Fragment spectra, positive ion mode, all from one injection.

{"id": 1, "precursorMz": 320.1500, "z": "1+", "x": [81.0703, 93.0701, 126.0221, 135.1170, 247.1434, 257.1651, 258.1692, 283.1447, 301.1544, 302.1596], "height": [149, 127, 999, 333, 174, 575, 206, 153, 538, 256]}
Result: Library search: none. No confident formula. Low-mass fragments fit 135.1170 C10H15+, 93.0701 C7H9+, 81.0703 C6H9+. RT 3.1 min.

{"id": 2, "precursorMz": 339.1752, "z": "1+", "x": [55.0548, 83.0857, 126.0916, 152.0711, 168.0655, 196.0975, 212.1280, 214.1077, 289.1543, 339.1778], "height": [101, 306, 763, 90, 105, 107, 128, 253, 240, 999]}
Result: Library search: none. Ranked ion formulas (unconfirmed): C13H27N2O8+ (69% of fragment height). Low-mass fragments fit 168.0655 C8H10NO3+, 152.0711 C8H10NO2+, 126.0916 C7H12NO+, 83.0857 C6H11+, 55.0548 C4H7+. RT 3.1 min.

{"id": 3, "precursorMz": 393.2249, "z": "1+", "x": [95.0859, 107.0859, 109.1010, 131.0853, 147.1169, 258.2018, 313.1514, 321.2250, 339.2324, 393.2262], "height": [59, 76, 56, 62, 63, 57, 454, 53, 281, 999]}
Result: Tentative composition C20H34NaO6+. This scan alone may not settle the call. RT 3.1 min.

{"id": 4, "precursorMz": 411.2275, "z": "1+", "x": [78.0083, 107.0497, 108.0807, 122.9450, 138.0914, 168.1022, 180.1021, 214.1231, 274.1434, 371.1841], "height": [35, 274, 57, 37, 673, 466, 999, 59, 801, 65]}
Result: Likely formula C24H30N2O4 ([M+H]+, ion C24H31N2O4+). RT 3.1 min.

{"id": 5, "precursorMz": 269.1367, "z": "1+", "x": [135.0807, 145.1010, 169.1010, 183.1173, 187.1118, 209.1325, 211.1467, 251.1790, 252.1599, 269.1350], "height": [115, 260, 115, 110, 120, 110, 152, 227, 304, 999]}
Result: Tentative composition C12H22NaO5+. This spectrum alone may not be enough to confirm it. RT 3.1 min.

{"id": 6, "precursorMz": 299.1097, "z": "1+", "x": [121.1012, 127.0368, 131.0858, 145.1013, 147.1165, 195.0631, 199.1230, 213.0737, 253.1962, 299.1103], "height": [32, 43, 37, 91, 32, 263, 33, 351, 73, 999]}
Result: [M+Na]+ of C12H20O7; best candidate, uncertain: 3R-[3R-(3R-Hydroxybutyryloxy)-butyryloxy)buteric acid, CC(O)CC(=O)OC(C)CC(=O)OC(C)CC(=O)O. This scan alone may not settle the call. RT 3.1 min.
Structure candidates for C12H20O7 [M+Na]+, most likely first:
  3R-[3R-(3R-Hydroxybutyryloxy)-butyryloxy)buteric acid, CC(O)CC(=O)OC(C)CC(=O)OC(C)CC(=O)O, p=0.52
  2-[3-(4-hydroxybutanoyloxy)butanoyloxy]butanoic acid, CCC(OC(=O)CC(C)OC(=O)CCCO)C(=O)O, p=0.03
  something else, p=0.45

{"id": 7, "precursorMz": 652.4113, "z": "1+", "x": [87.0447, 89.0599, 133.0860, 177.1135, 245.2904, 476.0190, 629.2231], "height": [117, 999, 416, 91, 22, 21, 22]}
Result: Likely HO-PEG14-OH, OCCOCCOCCOCCOCCOCCOCCOCCOCCOCCOCCOCCOCCOCCO (C28H58O15, [M+NH4]+). Class: Organooxygen compounds. RT 3.1 min.
Structure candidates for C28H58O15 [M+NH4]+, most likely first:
  HO-PEG14-OH, OCCOCCOCCOCCOCCOCCOCCOCCOCCOCCOCCOCCOCCOCCO, p=0.86
  something else, p=0.14

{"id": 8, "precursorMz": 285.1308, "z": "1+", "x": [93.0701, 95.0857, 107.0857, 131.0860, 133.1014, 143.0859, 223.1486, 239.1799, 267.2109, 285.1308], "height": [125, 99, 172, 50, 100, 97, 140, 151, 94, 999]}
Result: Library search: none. No confident formula. Low-mass fragments fit 143.0859 C11H11+, 133.1014 C10H13+, 107.0857 C8H11+, 95.0857 C7H11+, 93.0701 C7H9+. RT 3.1 min.

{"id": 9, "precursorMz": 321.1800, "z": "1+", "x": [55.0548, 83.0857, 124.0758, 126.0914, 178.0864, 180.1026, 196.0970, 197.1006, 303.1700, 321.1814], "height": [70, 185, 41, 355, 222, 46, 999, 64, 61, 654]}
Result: Tentative composition C17H25N2O4+. RT 3.1 min.

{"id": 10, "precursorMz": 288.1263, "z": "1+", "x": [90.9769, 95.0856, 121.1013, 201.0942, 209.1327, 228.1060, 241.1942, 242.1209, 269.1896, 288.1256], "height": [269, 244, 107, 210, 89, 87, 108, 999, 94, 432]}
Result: Tentative composition C13H22NO4S+. RT 3.1 min.

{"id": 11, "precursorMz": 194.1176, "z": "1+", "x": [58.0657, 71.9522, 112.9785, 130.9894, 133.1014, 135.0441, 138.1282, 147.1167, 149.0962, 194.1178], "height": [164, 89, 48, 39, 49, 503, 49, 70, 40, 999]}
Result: Ion formula C11H16NO2+; adduct and structure open. This scan alone may not settle the call. RT 3.1 min.
Structure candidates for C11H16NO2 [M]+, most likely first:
  (4-carboxyphenyl)methyl-trimethylazanium, C[N+](C)(C)Cc1ccc(C(=O)O)cc1, p=0.21
  something else, p=0.79

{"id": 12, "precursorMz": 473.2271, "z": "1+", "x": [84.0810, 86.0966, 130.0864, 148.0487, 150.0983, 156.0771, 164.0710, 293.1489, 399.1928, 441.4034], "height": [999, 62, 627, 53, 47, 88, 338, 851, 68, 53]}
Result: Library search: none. Ranked ion formulas (unconfirmed): C25H33N2O7+ (82% of fragment height). Low-mass fragments fit 156.0771 C6H10N3O2+, 130.0864 C6H12NO2+, 86.0966 C5H12N+, 84.0810 C5H10N+. RT 3.1 min.

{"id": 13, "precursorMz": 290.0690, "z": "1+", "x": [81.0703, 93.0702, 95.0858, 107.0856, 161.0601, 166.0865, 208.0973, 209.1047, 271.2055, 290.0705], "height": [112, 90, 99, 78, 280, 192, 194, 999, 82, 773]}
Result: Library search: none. Ranked ion formulas (unconfirmed): C11H16NO6S+ (77% of fragment height). The first would be C11H15NO6S as [M+H]+. Low-mass fragments fit 107.0856 C8H11+, 95.0858 C7H11+, 93.0702 C7H9+, 81.0703 C6H9+. RT 3.2 min.

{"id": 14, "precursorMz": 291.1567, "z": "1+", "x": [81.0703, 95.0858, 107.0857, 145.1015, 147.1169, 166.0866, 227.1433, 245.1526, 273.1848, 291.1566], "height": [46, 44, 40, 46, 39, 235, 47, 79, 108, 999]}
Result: Tentative composition C15H24NaO4+. This spectrum alone may not be enough to confirm it. RT 3.2 min.

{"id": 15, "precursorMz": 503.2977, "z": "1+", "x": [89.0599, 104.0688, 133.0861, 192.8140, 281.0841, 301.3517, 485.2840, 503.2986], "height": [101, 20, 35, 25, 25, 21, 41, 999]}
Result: Tentative composition C27H44NaO7+. RT 3.2 min.
Structure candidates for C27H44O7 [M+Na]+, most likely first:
  Ecdysterone, CC(C)(O)CCC(O)C(C)(O)C1CCC2(O)C3=CC(=O)C4CC(O)C(O)CC4(C)C3CCC12C, p=0.30
  something else, p=0.70

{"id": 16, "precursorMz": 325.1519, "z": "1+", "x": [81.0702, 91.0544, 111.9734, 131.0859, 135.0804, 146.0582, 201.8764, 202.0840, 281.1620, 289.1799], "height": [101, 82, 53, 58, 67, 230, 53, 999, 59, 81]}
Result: Tentative composition C17H22N2NaO3+. This scan alone may not settle the call. RT 3.2 min.

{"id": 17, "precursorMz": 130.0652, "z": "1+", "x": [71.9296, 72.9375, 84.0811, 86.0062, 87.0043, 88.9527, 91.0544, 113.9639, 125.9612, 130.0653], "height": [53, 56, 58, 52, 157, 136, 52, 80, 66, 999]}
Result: Tentative composition C9H8N+. Another ion of the same compound would help confirm this. RT 3.2 min.

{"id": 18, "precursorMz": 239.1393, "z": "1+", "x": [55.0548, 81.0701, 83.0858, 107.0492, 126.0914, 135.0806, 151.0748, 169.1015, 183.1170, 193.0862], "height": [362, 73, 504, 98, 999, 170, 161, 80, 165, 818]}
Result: Likely formula C12H18N2O3 ([M+H]+, ion C12H19N2O3+). This scan alone may not settle the call. RT 3.2 min.

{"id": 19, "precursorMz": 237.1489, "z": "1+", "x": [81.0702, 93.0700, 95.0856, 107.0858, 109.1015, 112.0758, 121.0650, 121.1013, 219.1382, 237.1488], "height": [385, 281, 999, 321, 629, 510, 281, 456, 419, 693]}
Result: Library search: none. No confident formula. Neutral losses: H2O to 219.1382. Low-mass fragments fit 121.1013 C9H13+, 109.1015 C8H13+, 107.0858 C8H11+, 95.0856 C7H11+, 81.0702 C6H9+. RT 3.2 min.

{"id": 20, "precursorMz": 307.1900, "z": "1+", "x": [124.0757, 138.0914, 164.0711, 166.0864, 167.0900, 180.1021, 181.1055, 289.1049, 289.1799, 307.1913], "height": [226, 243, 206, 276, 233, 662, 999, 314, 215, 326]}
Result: Ion formula C18H27O4+; adduct and structure open. Another ion of the same compound would help confirm this. Much of the strong signal is not assigned to this ion. RT 3.2 min.

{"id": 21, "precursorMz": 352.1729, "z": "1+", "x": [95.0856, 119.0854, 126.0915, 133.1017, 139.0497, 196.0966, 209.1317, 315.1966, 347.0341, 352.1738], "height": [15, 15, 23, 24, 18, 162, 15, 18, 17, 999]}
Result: Tentative composition C16H27NNaO6+. This scan alone may not settle the call. RT 3.2 min.
Structure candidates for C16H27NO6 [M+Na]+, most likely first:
  Gabapentin enacarbil, CC(OC(=O)NCC1(CC(=O)O)CCCCC1)OC(=O)C(C)C, p=0.11
  something else, p=0.89

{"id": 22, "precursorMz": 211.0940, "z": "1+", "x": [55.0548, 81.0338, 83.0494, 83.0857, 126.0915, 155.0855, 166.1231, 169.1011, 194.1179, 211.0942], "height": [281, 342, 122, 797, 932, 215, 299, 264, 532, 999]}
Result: Tentative composition C9H16NaO4+. RT 3.2 min.

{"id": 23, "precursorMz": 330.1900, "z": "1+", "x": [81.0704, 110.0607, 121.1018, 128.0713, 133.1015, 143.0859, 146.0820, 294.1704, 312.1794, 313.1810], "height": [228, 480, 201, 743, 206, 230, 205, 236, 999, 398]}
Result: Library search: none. No confident formula. Neutral losses: H2O to 312.1794, 2 H2O to 294.1704. Low-mass fragments fit 143.0859 C11H11+, 133.1015 C10H13+, 128.0713 C6H10NO2+, 110.0607 C6H8NO+, 81.0704 C6H9+. RT 3.2 min.

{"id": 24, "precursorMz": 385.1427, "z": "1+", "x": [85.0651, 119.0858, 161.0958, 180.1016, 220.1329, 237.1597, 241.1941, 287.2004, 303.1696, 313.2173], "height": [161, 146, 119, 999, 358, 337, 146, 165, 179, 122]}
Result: Tentative composition C17H25N2O6S+. This scan alone may not settle the call. RT 3.2 min.

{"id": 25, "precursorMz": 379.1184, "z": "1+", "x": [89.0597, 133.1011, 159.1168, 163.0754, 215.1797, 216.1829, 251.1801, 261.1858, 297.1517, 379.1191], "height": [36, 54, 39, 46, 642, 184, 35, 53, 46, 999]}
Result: Likely formula C17H24O6S ([M+Na]+, ion C17H24NaO6S+). Another ion of the same compound would help confirm this. RT 3.3 min.

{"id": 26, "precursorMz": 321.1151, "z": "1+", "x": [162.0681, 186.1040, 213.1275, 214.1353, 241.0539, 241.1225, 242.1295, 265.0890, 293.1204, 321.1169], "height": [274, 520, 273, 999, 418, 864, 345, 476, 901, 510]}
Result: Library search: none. Ranked ion formulas (unconfirmed): C17H21O4S+ (87% of fragment height). Neutral losses: CO to 293.1204. RT 3.3 min.

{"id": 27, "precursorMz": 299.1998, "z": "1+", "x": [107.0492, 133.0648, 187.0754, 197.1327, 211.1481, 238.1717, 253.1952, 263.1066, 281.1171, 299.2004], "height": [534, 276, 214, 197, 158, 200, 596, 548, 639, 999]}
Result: Tentative composition C20H27O2+. RT 3.3 min.

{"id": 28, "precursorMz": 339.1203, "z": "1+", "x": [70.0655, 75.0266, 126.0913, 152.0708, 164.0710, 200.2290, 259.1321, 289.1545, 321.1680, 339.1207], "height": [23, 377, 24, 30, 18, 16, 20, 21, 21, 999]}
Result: Ion formula C18H20NaO5+; adduct and structure open. Another ion of the same compound would help confirm this. RT 3.3 min.

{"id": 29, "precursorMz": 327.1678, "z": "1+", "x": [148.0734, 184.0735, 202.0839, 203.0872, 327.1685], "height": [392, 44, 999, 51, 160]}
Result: Tentative composition C17H24N2NaO3+. RT 3.3 min.

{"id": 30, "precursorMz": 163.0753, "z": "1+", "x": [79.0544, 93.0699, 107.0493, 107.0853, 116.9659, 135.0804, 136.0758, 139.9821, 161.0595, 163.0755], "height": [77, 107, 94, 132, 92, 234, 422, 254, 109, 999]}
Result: Ion formula C10H11O2+; adduct and structure open. RT 3.3 min.

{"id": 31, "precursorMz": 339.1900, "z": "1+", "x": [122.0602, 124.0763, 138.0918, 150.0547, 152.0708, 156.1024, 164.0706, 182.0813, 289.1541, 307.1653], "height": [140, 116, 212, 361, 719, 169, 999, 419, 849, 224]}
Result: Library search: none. Ranked ion formulas (unconfirmed): C17H27N2O5+ (94% of fragment height). The first would be C17H26N2O5 as [M+H]+. Neutral losses: CH4O to 307.1653. Low-mass fragments fit 156.1024 C8H14NO2+, 152.0708 C8H10NO2+, 138.0918 C8H12NO+, 124.0763 C7H10NO+, 122.0602 C7H8NO+. RT 3.3 min.

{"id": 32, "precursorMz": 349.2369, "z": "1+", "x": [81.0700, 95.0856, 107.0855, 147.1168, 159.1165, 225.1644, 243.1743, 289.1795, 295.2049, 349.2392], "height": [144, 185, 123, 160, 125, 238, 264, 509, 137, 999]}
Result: [M+H]+ of C21H32O4; best candidate, uncertain: Alfadolone, CC12CC(=O)C3C(CCC4CC(O)CCC43C)C1CCC2C(=O)CO. RT 3.3 min.
Structure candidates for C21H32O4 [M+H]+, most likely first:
  Alfadolone, CC12CC(=O)C3C(CCC4CC(O)CCC43C)C1CCC2C(=O)CO, p=0.50
  CC(=O)C1(O)CCC2C3CCC4CC(O)CCC4(C)C3C(=O)CC21C, p=0.10
  CC(=O)C1CCC2C3CCC4CC(O)C(O)CC4(C)C3C(=O)CC12C, p=0.08
  CC(=O)C1(O)CCC2C3CC(=O)C4CC(O)CCC4(C)C3CCC21C, p=0.05
  CC1(O)OC2OC3CC24C(CCC14)C1CCC2CC(O)CCC2(C)C31, p=0.04
  something else, p=0.23

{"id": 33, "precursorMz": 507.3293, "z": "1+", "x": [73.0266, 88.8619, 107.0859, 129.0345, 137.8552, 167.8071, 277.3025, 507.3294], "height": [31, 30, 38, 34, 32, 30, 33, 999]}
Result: Ion formula C27H48NaO7+; adduct and structure open. Another ion of the same compound would help confirm this. RT 3.3 min.

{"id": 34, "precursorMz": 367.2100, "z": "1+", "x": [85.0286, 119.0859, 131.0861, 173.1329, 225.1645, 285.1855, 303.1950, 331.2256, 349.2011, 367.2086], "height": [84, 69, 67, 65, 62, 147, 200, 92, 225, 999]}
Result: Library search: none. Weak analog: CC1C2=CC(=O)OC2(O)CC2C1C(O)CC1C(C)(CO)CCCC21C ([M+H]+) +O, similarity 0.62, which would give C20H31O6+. Ranked ion formulas (unconfirmed): C20H31O6+ (86% of fragment height). Neutral losses: H2O to 349.2011, CH2O2 + H2O to 303.1950. Low-mass fragments fit 173.1329 C13H17+, 131.0861 C10H11+, 119.0859 C9H11+, 85.0286 C4H5O2+. RT 3.3 min.

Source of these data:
Species: Rattus norvegicus
Instrument: Q Exactive
Preparation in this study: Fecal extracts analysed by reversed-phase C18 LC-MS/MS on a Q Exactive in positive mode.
Setting: chronic disruption of rhythms
Treatment: control diet
Material: feces
Data set: ONR Primary - Rat - fecal
Tags: ONR, Stool, metabolomics, sleep, GNPS
MassIVE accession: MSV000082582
